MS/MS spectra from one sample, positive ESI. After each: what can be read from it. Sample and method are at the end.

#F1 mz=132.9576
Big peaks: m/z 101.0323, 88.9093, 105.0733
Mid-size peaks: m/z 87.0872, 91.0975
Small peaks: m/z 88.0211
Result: Likely inorganic or metal-containing ion. A better scan would help confirm this. (p = 0.71). It comes off at 689 s.

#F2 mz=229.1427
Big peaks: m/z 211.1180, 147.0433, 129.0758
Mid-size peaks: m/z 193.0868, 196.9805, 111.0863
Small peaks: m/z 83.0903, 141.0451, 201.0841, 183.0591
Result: Ion formula probably C12H21O4+. A better scan would help confirm this. Some main peaks are unassigned, so the spectrum may be mixed. It comes off at 587 s.

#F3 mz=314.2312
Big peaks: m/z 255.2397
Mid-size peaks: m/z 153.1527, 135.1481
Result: Ion formula probably C17H32NO4+. A better scan would help confirm this. Some main peaks are unassigned, so the spectrum may be mixed. It comes off at 639 s.

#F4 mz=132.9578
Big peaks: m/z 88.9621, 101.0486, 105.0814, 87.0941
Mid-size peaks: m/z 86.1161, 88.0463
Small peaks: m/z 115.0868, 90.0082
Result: Likely inorganic or metal-containing ion. A better scan would help confirm this. (p = 0.71). It comes off at 595 s.

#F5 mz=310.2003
Big peaks: m/z 251.1858, 121.1241, 149.0977 [C10H13O+]
Mid-size peaks: m/z 93.0890, 131.1182, 157.0426, 167.0947
Small peaks: m/z 107.1121, 91.0825, 278.2933
Result: Ion formula probably C15H29NNaO4+. This ion alone may not settle the call. (p = 0.65). It comes off at 619 s.

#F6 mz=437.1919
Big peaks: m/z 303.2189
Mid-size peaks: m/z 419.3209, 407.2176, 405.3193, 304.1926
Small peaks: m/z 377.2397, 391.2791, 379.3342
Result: Ion formula probably C24H30NaO6+. This ion alone may not settle the call. Some main peaks are unassigned, so the spectrum may be mixed. It comes off at 694 s.

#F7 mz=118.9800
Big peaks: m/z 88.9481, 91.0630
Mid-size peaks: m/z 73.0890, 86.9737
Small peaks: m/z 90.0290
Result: Likely inorganic or metal-containing ion. A better scan would help confirm this. (p = 0.78). It comes off at 623 s.

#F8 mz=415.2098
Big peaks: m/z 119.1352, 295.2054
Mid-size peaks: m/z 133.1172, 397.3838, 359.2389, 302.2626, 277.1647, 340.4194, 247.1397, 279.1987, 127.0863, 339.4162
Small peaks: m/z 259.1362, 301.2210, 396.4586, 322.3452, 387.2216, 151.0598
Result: Ion formula probably C24H31O6+. A better scan would help confirm this. Some main peaks are unassigned, so the spectrum may be mixed. It comes off at 692 s.

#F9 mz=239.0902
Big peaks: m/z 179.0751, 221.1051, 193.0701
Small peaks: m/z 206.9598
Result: Ion formula probably C12H15O5+. A better scan would help confirm this. Some main peaks are unassigned, so the spectrum may be mixed. It comes off at 626 s.

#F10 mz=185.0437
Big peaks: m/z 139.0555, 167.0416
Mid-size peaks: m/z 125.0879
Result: Ion formula probably C8H9O5+. A better scan would help confirm this. Some main peaks are unassigned, so the spectrum may be mixed. It comes off at 608 s.

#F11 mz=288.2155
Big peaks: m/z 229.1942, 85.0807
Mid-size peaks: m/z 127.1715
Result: Ion formula probably C15H30NO4+. A better scan would help confirm this. Some main peaks are unassigned, so the spectrum may be mixed. It comes off at 626 s.

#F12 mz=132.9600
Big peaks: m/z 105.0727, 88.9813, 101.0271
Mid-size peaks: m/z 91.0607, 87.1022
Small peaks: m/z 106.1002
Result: Likely inorganic or metal-containing ion. A better scan would help confirm this. (p = 0.78). It comes off at 668 s.

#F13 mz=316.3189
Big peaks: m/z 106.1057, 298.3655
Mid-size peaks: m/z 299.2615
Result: Ion formula probably C19H42NO2+. A better scan would help confirm this. Some main peaks are unassigned, so the spectrum may be mixed. It comes off at 670 s.

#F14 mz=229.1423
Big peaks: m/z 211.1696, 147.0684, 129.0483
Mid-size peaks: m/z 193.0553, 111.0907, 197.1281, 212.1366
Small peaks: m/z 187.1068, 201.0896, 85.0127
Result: The ion is C12H21O4+. A better scan would help confirm this. Some main peaks are unassigned, so the spectrum may be mixed. It comes off at 625 s.

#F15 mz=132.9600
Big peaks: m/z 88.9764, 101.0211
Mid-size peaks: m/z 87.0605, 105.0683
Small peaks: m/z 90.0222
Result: Likely inorganic or metal-containing ion. A better scan would help confirm this. (p = 0.78). It comes off at 560 s.

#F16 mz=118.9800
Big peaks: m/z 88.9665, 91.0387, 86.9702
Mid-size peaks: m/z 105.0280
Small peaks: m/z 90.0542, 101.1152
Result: Likely inorganic or metal-containing ion. A better scan would help confirm this. (p = 0.78). It comes off at 602 s.

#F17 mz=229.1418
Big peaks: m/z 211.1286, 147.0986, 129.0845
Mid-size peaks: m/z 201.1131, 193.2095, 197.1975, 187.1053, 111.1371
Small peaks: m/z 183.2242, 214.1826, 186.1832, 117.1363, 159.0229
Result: Ion formula probably C12H21O4+. A better scan would help confirm this. It comes off at 656 s.

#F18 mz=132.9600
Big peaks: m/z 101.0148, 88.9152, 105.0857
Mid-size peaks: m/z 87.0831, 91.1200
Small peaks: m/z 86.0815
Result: Likely inorganic or metal-containing ion. A better scan would help confirm this. (p = 0.78). It comes off at 693 s.

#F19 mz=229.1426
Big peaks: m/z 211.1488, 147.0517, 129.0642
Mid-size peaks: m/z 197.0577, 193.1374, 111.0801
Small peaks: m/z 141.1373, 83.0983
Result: Ion formula probably C12H21O4+. A better scan would help confirm this. Some main peaks are unassigned, so the spectrum may be mixed. It comes off at 552 s.

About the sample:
Sample origin: Homo sapiens
MS platform: LTQ Orbitrap Velos (Thermo Scientific)
Sample metadata: material: maternal plasma
Study: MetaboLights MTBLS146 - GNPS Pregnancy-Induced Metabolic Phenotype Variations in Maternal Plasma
